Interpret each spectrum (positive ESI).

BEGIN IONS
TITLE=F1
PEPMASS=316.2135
84.0824 71 C5H10N+
85.0672 50
95.0856 19
99.0445 127 C5H7O2+
102.0926 125 C5H12NO+
105.0347 98 C7H5O+
115.0397 242 C5H7O3+
123.0829 30
123.1176 31
126.0554 52 C6H8NO2+
144.0655 29
149.0608 160 C9H9O2+
150.0641 36
159.0658 570 C7H11O4+
160.0675 42
176.0935 203 C7H14NO4+
177.0988 24
216.1242 999 C10H18NO4+
217.1285 152
242.1388 25
260.1451 26
316.2129 359 C16H30NO5+ (precursor)
END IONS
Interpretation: [M+H]+ of C16H29NO5; best candidate, uncertain: COC(=O)CCC(=O)OCCN1C(C)(C)CC(O)CC1(C)C. RT = 1.6 min.
Ranked candidates for C16H29NO5 [M+H]+: COC(=O)CCC(=O)OCCN1C(C)(C)CC(O)CC1(C)C, p=0.53; C=C(CC(=O)OC)OOCCN1C(C)(C)CC(O)CC1(C)C, p=0.06; COC(=O)CCC(=O)OCCN1C(C)(C)CCC(O)C1(C)C, p=0.03; other, p=0.38

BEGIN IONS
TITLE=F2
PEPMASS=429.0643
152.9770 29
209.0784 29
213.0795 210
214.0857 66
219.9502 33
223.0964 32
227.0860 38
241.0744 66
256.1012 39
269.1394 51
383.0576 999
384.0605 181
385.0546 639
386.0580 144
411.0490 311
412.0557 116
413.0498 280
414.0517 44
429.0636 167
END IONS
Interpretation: Best ion formula, uncertain: C18H19Cl2N2O6+. RT = 2.3 min

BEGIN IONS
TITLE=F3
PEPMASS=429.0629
173.0821 29
179.1085 37
184.0778 36
212.0714 82 C13H10NO2+
213.0795 309 C10H14ClN2O+
214.0829 38
219.1223 27
241.0757 56 C11H14ClN2O2+
333.1566 29
335.0366 46 C16H13Cl2N2O2+ (C2H6O4 lost)
383.0570 999 C17H17Cl2N2O4+ (CH2O2 lost)
384.0589 186
385.0540 600
386.0573 76
411.0534 267 C18H17Cl2N2O5+ (H2O lost)
412.0560 79
413.0486 226
414.0525 36
429.0583 185
END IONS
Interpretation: Best ion formula, uncertain: C18H19Cl2N2O6+. RT = 2.3 min

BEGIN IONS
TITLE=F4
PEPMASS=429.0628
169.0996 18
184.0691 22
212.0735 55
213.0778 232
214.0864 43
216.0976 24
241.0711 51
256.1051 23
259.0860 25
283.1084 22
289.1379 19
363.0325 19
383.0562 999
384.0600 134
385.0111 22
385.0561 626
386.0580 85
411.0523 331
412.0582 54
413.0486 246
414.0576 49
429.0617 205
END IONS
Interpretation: Best ion formula, uncertain: C18H19Cl2N2O6+. RT = 2.3 min

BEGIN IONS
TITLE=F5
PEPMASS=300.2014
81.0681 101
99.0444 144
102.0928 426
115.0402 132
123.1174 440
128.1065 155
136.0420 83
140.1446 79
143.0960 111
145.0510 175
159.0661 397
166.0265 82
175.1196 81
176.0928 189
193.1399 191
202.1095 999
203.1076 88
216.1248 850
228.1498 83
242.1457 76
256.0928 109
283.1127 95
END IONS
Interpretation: Reads as magnesium adduct ion (MgC12H31NO4Na+). RT = 2.6 min

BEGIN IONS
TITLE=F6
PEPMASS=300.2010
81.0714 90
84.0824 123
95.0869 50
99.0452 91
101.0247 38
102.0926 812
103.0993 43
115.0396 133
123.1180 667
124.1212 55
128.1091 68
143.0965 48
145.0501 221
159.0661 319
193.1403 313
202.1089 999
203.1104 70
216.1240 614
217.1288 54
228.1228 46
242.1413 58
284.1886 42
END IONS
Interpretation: Reads as magnesium adduct ion (MgC12H31NO4Na+). RT = 2.6 min

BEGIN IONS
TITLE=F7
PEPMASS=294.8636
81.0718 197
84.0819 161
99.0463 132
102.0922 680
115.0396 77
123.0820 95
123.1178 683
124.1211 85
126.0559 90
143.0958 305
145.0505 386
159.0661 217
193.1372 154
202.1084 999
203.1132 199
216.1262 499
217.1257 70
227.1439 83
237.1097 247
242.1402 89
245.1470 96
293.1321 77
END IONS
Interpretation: Fragments with one fitting formula: 84.0819 C5H10N+. RT = 2.7 min

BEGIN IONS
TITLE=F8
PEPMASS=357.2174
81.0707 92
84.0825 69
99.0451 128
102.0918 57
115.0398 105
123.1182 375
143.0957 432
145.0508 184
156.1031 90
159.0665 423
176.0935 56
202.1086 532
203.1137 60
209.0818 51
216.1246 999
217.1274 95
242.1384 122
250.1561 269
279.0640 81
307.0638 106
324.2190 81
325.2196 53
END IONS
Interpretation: Reads as magnesium adduct ion (MgC17H34N2O2Cl+). RT = 2.9 min

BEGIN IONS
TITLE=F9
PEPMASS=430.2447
81.0711 40
84.0827 36
87.0454 22
95.0867 26
99.0458 79
102.0925 91 C5H12NO+
115.0394 125 C5H7O3+ (piece *C(=O)CCC(=O)OC)
123.1172 164 C9H15+
124.1219 10
147.0431 13
159.0661 426 C7H11O4+ (piece *CCOC(=O)CCC(=O)OC)
160.0705 34
176.0968 26
197.0782 10
216.1241 999 C10H18NO4+
217.1268 122
218.1293 14
242.1387 70
243.0769 13
298.1997 19
310.1185 13
430.2439 107 C21H36NO8+ (precursor)
END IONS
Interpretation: Likely COC(=O)CCC(=O)OCCN1C(C)(C)CC(OC(=O)CCC(=O)OC)CC1(C)C (C21H35NO8, [M+H]+). Likely class: Carboxylic acids and derivatives. RT = 3.0 min.
Ranked candidates for C21H35NO8 [M+H]+: COC(=O)CCC(=O)OCCN1C(C)(C)CC(OC(=O)CCC(=O)OC)CC1(C)C, p=0.78; other, p=0.22

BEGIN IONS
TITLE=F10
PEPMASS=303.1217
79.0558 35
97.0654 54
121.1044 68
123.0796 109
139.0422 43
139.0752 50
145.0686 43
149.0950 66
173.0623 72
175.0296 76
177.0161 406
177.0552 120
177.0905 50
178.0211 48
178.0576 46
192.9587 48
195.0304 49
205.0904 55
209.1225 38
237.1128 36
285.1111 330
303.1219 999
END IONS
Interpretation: C15H20NaO5+; most likely C15H20O5 as [M+Na]+. No structure assigned. RT = 3.0 min

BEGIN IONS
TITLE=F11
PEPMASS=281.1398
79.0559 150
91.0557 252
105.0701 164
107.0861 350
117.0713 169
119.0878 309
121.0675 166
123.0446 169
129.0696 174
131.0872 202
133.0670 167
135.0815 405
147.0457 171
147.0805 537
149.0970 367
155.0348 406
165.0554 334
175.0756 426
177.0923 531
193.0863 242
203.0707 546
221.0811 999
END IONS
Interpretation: C15H21O5+; most likely C15H20O5 as [M+H]+. No structure assigned. RT = 3.0 min

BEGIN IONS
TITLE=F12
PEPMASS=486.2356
123.0436 37
136.0622 75 C4H10NO4+
173.1382 25
201.1273 45
209.0801 36
225.1155 24
227.0910 22
228.0914 83
238.1107 31
239.1138 32
253.1396 37
267.1216 54
269.1389 29
308.1875 221 C17H26NO4+
309.1905 51
318.1719 107 C18H24NO4+
336.1346 29
336.1836 999 C18H26NO5+
337.1859 262
354.1930 140 C18H28NO6+
468.2301 27
486.2382 49 C23H36NO10+ (precursor)
END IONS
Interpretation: Best ion formula, uncertain: C23H36NO10+. RT = 3.2 min

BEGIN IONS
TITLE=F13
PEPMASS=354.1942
119.0360 115 C5H3N4+
131.0863 267 C10H11+
136.0629 422 C5H6N5+
145.1025 171 C11H13+
173.1341 215 C13H17+
186.0788 243 C9H8N5+
201.1278 163 C12H15N3+•
202.1091 139
228.0891 512 C11H10N5O+
238.1104 289 C13H12N5+
239.1148 123
252.1268 87 C14H14N5+
253.1329 169 C14H15N5+•
266.1406 131 C15H16N5+ (C4H8O2 lost)
278.1420 164 C16H16N5+ (C3H8O2 lost)
306.1364 95 C17H16N5O+ (C2H8O lost)
308.1881 963 C18H22N5+ (CH2O2 lost)
309.1933 202
318.1715 261
319.1750 90
336.1837 999 C19H22N5O+ (H2O lost)
337.1859 198
END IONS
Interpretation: Best ion formula, uncertain: C19H24N5O2+. RT = 3.3 min

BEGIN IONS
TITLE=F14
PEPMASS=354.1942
119.0364 139 C5H3N4+
131.0867 227 C10H11+
136.0627 565 C5H6N5+
145.1023 247 C11H13+
173.1333 370 C13H17+
186.0801 308 C11H10N2O+•
188.0962 97
201.1290 137 C14H17O+
202.1105 193 C10H12N5+
228.0896 653 C11H10N5O+
238.1112 370 C13H12N5+
239.1170 121
253.1339 139 C14H15N5+•
266.1432 146
276.1237 84
278.1410 213 C16H16N5+ (C3H8O2 lost)
306.1353 90
308.1889 952 C18H22N5+ (CH2O2 lost)
309.1912 230
318.1728 279 C19H20N5+ (2 H2O lost)
336.1834 999 C19H22N5O+ (H2O lost)
337.1853 228
END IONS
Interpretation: Best ion formula, uncertain: C19H24N5O2+. RT = 3.3 min

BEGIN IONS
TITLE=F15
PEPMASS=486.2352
121.0658 38
130.0645 23
135.0816 43 C9H11O+
136.0624 268 C4H10NO4+
137.0617 23
144.0816 42 C10H10N+
149.0976 108 C10H13O+
151.1127 23
177.0917 82 C11H13O2+
191.1442 65 C13H19O+
202.1103 66
204.0890 107 C8H14NO5+
219.1388 303 C14H19O2+
220.1431 40
272.1122 29
326.1986 37
335.1400 21
336.1821 25
354.1935 999 C18H28NO6+
355.1955 261
356.1981 24
486.2360 172 C23H36NO10+ (precursor)
END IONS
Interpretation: Best ion formula, uncertain: C23H36NO10+. This scan alone may not settle the call. RT = 3.4 min

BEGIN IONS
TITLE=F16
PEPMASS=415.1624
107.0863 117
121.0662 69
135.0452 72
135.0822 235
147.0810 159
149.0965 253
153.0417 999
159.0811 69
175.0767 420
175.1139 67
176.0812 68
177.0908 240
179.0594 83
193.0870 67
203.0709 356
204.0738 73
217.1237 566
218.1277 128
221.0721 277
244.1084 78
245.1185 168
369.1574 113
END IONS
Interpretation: Neutral losses: CH2O2 to 369.1574. Fragments with one fitting formula: 135.0822 C9H11O+, 121.0662 C8H9O+, 107.0863 C8H11+. Tentative formulas, best first: C20H23N4O6+ (score 0.43, explains 97%). RT = 3.5 min

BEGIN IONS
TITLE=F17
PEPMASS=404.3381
109.1022 123 C8H13+
121.1022 127 C9H13+
123.1157 125
135.1197 157
163.1501 194 C12H19+
198.1859 549 C12H24NO+
252.2343 184
264.2686 291
266.2485 166
273.2565 125
278.2826 242
290.2466 128
290.2867 351 C20H36N+
291.2832 125
306.2823 263 C20H36NO+ (C2H10O4 lost)
308.2591 252 C19H34NO2+ (C3H12O3 lost)
308.2975 999 C20H38NO+ (C2H8O4 lost)
309.3040 138
324.2911 165 C20H38NO2+ (C2H8O3 lost)
326.3081 642 C20H40NO2+ (C2H6O3 lost)
327.3118 180
350.3038 206
END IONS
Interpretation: Best ion formula, uncertain: C22H46NO5+. RT = 3.5 min

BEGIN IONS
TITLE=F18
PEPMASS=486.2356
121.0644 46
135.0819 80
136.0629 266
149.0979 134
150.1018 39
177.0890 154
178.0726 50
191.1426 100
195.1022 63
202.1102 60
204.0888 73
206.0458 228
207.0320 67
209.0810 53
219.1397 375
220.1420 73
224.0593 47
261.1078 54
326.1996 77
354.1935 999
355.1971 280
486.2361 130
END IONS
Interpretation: Neutral losses: C5H8O4 to 354.1935. Fragments with one fitting formula: 149.0979 C10H13O+, 135.0819 C9H11O+. RT = 3.5 min

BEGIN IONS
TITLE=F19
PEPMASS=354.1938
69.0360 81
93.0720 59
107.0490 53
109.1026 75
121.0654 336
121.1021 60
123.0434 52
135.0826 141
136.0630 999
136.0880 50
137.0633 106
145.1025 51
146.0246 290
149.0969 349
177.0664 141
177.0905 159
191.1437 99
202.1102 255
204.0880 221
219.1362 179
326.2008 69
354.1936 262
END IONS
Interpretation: Fragments with one fitting formula: 145.1025 C11H13+, 121.1021 C9H13+, 109.1026 C8H13+. RT = 3.5 min

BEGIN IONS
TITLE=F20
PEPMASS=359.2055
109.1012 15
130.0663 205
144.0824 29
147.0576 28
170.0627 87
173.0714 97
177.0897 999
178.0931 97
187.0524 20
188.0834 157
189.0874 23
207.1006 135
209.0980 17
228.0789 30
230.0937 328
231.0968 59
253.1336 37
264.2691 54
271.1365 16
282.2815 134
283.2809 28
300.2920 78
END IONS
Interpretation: Best ion formula, uncertain: C22H31O2S+. This scan alone may not settle the call. RT = 3.7 min

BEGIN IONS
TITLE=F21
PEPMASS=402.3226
81.0713 174 C6H9+
95.0868 319 C7H11+
107.0869 167 C8H11+
109.1026 233 C8H13+
121.1025 204 C9H13+
123.1165 142
135.1181 245 C10H15+
149.1334 159 C11H17+
276.2698 192 C19H34N+
278.2856 513 C19H36N+
290.2864 170 C20H36N+
294.2806 164 C19H36NO+
306.2808 730 C20H36NO+ (C2H8O4 lost)
308.2972 230 C20H38NO+ (C2H6O4 lost)
322.2759 845 C20H36NO2+ (C2H8O3 lost)
323.2802 200
324.2910 999 C20H38NO2+ (C2H6O3 lost)
325.2964 279
340.2863 752 C20H38NO3+ (C2H6O2 lost)
341.2913 299
342.3013 211 C20H40NO3+ (C2H4O2 lost)
350.3071 134
END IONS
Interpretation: C22H44NO5+; most likely C22H43NO5 as [M+H]+. No structure assigned. This scan alone may not settle the call. RT = 3.8 min

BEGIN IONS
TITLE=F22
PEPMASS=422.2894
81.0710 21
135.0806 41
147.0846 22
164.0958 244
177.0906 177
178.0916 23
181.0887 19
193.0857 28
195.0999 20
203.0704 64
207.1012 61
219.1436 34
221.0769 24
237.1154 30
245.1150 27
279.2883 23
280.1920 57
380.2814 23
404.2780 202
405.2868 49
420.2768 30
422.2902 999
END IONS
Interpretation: Best ion formula, uncertain: C22H41NNaO5+. RT = 3.8 min

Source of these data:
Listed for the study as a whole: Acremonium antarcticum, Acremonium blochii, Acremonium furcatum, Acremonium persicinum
Mass spectrometer: impact HD
Preparation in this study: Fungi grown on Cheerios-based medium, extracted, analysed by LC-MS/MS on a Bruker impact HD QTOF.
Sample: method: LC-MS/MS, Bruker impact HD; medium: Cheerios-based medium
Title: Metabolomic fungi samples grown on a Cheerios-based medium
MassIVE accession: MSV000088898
